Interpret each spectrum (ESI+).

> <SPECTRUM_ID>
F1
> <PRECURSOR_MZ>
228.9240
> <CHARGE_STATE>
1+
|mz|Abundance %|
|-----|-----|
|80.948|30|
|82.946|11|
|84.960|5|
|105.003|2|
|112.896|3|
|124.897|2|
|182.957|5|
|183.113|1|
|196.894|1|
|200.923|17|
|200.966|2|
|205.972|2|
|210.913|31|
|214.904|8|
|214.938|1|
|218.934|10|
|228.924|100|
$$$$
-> Likely inorganic or metal-containing ion. Confidence 0.80. tR 0.8 min.

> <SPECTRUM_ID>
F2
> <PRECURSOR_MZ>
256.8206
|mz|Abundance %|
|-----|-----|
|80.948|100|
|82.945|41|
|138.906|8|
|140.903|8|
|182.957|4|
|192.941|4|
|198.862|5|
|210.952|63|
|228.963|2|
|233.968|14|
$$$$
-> Likely inorganic or metal-containing ion. Confidence 0.80. tR 0.6 min.

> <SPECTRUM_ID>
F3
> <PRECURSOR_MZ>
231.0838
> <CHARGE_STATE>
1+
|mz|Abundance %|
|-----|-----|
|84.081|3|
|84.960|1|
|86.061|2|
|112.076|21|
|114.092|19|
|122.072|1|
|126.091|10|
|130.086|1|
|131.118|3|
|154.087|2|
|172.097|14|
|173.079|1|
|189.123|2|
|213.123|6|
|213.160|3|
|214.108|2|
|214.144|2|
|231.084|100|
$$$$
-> Small ions: 126.091 C7H12NO+, 112.076 C6H10NO+, 86.061 C4H8NO+, 84.081 C5H10N+. tR 1.1 min.

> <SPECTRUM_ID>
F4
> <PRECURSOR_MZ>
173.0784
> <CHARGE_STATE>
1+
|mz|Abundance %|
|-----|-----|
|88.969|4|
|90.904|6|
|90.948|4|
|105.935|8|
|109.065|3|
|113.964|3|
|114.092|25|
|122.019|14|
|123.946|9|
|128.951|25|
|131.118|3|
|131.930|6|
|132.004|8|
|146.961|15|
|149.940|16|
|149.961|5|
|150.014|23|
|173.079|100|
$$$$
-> Best ion formula, uncertain: C6H14NaO4+. This scan alone may not settle the call. Much of the strong signal is not assigned to this ion. tR 1.0 min.

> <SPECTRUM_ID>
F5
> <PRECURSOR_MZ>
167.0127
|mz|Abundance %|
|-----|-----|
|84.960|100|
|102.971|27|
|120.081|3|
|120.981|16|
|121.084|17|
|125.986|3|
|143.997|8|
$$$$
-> Likely inorganic or metal-containing ion. Confidence 0.80. tR 1.3 min.

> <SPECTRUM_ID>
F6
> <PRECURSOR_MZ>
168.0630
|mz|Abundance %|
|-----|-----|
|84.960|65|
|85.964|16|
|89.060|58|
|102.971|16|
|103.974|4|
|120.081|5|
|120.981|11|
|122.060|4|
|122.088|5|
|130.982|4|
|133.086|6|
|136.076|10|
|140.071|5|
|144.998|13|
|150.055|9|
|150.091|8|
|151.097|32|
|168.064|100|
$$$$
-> Small ions: 89.060 C4H9O2+. tR 1.1 min.

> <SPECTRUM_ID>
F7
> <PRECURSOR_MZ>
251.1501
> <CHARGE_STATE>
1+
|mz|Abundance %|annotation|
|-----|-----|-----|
|81.045|11|C4H5N2+ loss of C8H14N2O2|
|102.092|4|C5H12NO+ loss of C7H7N3O|
|110.072|1||
|122.071|26|C6H8N3+ loss of C6H11NO2|
|123.079|14||
|124.087|14|C6H10N3+ loss of C6H9NO2|
|139.098|1||
|150.066|1||
|153.077|3|C6H9N4O+ loss of C6H10O|
|165.102|1||
|178.134|1||
|188.119|1||
|204.958|1||
|205.145|1||
|206.129|5|C11H16N3O+ loss of CH3NO|
|223.155|46|C11H19N4O+ loss of CO|
|232.927|3||
|251.151|100|C12H19N4O2+ (precursor)|
$$$$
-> Likely formula C12H18N4O2 ([M+H]+, ion C12H19N4O2+). Class: Diazines. Confidence 0.77. tR 1.2 min.
Candidates for C12H18N4O2 [M+H]+, with the chance of each: 0.30 CC(=CCCO)N(C=O)Cc1cnc(C)nc1N | 0.06 CCC(=O)C(C)N(C=O)Cc1cnc(C)nc1N (in silico) | 0.64 other

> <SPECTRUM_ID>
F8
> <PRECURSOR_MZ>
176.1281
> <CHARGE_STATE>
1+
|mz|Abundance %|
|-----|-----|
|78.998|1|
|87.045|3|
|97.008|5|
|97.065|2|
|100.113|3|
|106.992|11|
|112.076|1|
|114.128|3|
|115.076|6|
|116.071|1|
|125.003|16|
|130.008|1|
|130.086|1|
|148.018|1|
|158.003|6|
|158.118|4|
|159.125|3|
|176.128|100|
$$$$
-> The ion is C8H18NO3+. This scan alone may not settle the call. tR 1.0 min.

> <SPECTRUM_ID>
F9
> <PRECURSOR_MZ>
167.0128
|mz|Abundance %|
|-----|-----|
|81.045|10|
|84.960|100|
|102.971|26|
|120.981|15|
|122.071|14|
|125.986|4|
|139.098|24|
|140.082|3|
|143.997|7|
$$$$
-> Reads as calcium adduct ion (CaC5H7N2O2+). Confidence 0.83. tR 0.7 min.

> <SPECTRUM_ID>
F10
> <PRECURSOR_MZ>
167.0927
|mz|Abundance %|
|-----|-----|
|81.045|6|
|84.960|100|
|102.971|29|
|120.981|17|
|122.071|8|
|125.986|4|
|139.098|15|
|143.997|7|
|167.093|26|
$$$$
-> Best ion formula, uncertain: C7H11N4O+. Much of the strong signal is not assigned to this ion. tR 0.7 min.

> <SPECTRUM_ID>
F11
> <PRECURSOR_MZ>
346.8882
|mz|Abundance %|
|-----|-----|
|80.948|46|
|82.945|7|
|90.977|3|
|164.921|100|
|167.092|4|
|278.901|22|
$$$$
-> Likely inorganic or metal-containing ion. Confidence 0.80. tR 0.8 min.

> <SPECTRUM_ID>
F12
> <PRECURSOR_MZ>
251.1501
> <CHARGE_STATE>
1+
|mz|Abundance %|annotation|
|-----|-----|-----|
|81.045|13|C4H5N2+ loss of C8H14N2O2|
|84.960|1||
|102.092|3|C5H12NO+ loss of C7H7N3O|
|110.072|1||
|122.071|26|C6H8N3+ loss of C6H11NO2|
|123.079|14||
|124.087|17|C6H10N3+ loss of C6H9NO2|
|139.098|2||
|153.077|3|C6H9N4O+ loss of C6H10O|
|176.939|1||
|178.134|2||
|205.145|2||
|206.129|4|C11H16N3O+ loss of CH3NO|
|214.918|2||
|223.155|52|C11H19N4O+ loss of CO|
|232.928|5||
|233.089|2||
|251.150|100|C12H19N4O2+ (precursor)|
$$$$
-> Likely formula C12H18N4O2 ([M+H]+, ion C12H19N4O2+). Class: Diazines. Confidence 0.74. tR 1.3 min.
Candidates for C12H18N4O2 [M+H]+, with the chance of each: 0.19 CC(=CCCO)N(C=O)Cc1cnc(C)nc1N | 0.09 CCC(=O)C(C)N(C=O)Cc1cnc(C)nc1N (in silico) | 0.72 other

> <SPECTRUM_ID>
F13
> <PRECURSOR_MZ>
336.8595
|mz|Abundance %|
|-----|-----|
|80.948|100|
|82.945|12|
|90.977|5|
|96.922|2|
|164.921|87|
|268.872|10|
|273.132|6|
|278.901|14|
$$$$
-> Likely inorganic or metal-containing ion. Confidence 0.80. tR 0.8 min.

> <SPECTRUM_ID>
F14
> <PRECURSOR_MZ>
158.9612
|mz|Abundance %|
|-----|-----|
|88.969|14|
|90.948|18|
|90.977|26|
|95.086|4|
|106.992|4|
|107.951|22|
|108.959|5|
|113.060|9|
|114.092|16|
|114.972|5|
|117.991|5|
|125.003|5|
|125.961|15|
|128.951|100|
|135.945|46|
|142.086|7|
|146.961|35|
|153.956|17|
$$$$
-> Likely inorganic or metal-containing ion. Confidence 0.80. tR 1.4 min.

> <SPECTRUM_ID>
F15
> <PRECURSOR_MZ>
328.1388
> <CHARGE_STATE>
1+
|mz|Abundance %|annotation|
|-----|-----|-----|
|80.050|15|C5H6N+|
|112.040|14|C5H6NO2+|
|113.097|10|C7H13O+|
|126.055|24|C6H8NO2+|
|145.101|8|C11H13+ loss of C4H9NO7|
|173.095|11||
|179.107|12|C11H15O2+ loss of C4H7NO5|
|191.107|14|C12H15O2+ loss of C3H7NO5|
|200.107|13|C13H14NO+ loss of C2H8O6|
|218.118|20|C13H16NO2+ loss of C2H6O5|
|220.133|10|C13H18NO2+ loss of C2H4O5|
|237.111|10||
|246.113|23|C14H16NO3+ loss of CH6O4|
|264.123|43|C14H18NO4+ loss of CH2O2 + H2O|
|282.133|14||
|292.118|18|C15H18NO5+ loss of 2 H2O|
|310.128|100||
|328.139|89|C15H22NO7+ (precursor)|
$$$$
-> Likely formula C15H21NO7 ([M+H]+, ion C15H22NO7+). Class: Carboxylic acids and derivatives. Confidence 0.97. tR 1.2 min.
Candidates for C15H21NO7 [M+H]+, with the chance of each: 0.12 CC(=CC1OC(=O)C(C)C1O)C1CNC(C(=O)O)C1CC(=O)O | 0.05 CC(=CCC(=O)C(C)C(=O)O)C1CNC(C(=O)O)C1CC(=O)O | 0.83 other

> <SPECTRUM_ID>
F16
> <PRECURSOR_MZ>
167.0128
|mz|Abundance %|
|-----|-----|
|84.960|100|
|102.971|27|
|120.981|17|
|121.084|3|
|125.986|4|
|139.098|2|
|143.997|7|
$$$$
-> Likely inorganic or metal-containing ion. Confidence 0.80. tR 1.0 min.

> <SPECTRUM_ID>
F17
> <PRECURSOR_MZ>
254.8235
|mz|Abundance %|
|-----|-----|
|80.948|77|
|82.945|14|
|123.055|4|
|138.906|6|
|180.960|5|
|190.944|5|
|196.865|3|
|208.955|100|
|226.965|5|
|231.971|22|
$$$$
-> Likely inorganic or metal-containing ion. Confidence 0.80. tR 0.6 min.

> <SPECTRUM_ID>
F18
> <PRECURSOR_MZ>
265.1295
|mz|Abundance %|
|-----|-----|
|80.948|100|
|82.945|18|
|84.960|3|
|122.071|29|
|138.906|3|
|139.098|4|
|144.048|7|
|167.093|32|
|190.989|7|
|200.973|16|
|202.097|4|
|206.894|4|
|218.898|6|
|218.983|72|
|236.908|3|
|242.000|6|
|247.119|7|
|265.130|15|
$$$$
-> The ion is C12H17N4O3+. This scan alone may not settle the call. Much of the strong signal is not assigned to this ion. tR 0.7 min.

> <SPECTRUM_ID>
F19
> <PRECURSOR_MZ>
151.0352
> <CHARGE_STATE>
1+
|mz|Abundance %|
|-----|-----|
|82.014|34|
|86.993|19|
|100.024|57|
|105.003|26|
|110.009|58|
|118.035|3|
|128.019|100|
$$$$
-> Reads as magnesium adduct ion (MgC5H7N2O2+). Confidence 0.79. tR 0.5 min.

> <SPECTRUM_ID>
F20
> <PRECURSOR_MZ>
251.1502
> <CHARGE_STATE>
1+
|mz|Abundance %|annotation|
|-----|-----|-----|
|81.045|12|C4H5N2+ loss of C8H14N2O2|
|84.960|2||
|102.092|5|C5H12NO+ loss of C7H7N3O|
|119.061|2||
|122.071|28|C6H8N3+ loss of C6H11NO2|
|123.079|11||
|124.087|14|C6H10N3+ loss of C6H9NO2|
|139.098|2|C6H11N4+ loss of C6H8O2|
|148.088|2|C8H10N3+ loss of C4H9NO2|
|178.135|2|C10H16N3+ loss of C2H3NO2|
|191.093|3|C9H11N4O+ loss of C3H8O|
|205.002|4||
|206.129|4|C11H16N3O+ loss of CH3NO|
|223.155|48|C11H19N4O+ loss of CO|
|232.929|2||
|233.090|4||
|233.142|2||
|251.151|100|C12H19N4O2+ (precursor)|
$$$$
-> Tentatively CC(=CCCO)N(C=O)Cc1cnc(C)nc1N or a related isomer (C12H18N4O2, [M+H]+). Class: Diazines. Confidence 0.50. tR 0.9 min.

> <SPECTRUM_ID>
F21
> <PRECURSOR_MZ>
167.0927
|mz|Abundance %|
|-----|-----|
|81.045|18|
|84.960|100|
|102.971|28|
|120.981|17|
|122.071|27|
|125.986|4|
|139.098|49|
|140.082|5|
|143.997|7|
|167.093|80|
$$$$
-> Best ion formula, uncertain: C7H11N4O+. tR 0.8 min.

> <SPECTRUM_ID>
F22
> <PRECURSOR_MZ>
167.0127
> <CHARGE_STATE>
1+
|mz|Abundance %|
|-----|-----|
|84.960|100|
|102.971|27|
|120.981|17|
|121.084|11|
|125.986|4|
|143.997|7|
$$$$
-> Likely inorganic or metal-containing ion. Confidence 0.80. tR 1.2 min.

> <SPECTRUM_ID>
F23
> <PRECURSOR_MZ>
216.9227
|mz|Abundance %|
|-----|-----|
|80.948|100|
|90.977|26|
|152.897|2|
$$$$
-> Reads as salt cluster ion (C2O2ClF3Na3+). Confidence 0.97. tR 0.7 min.

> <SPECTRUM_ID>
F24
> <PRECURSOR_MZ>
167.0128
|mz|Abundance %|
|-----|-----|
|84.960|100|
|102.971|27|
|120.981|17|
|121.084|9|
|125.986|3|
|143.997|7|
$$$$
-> Likely inorganic or metal-containing ion. Confidence 0.80. tR 1.1 min.

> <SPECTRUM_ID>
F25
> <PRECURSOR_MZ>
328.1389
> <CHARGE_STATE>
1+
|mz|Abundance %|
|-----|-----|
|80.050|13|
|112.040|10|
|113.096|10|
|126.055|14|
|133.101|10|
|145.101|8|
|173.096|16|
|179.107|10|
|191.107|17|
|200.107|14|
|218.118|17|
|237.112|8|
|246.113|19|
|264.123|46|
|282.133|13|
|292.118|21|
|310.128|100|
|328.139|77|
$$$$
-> Likely formula C15H21NO7 ([M+H]+, ion C15H22NO7+). tR 1.3 min.

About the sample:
Source given for the study: environmental samples
MS platform: Q Exactive
Method: positive mode
Title: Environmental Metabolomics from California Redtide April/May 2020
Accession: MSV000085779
